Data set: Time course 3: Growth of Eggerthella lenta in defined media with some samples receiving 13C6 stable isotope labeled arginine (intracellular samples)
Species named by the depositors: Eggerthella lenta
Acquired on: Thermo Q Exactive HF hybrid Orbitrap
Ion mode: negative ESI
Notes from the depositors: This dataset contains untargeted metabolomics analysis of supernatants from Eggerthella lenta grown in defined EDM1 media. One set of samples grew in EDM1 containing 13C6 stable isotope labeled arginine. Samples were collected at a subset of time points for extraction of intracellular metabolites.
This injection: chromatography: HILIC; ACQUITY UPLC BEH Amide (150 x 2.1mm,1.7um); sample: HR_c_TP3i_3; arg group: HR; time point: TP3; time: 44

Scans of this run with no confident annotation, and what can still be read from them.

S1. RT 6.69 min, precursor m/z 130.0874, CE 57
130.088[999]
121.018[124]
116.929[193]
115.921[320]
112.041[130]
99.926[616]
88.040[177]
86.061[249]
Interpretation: Ion formula C6H12NO2-; adduct and structure open. The spectrum may be mixed.

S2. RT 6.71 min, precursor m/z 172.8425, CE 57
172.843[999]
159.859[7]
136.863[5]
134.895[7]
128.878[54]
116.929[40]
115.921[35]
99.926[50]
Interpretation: Reads as inorganic or metal-containing ion. Estimated probability 0.80.

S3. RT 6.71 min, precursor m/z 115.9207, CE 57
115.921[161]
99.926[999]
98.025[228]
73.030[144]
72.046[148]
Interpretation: No confident formula. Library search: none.
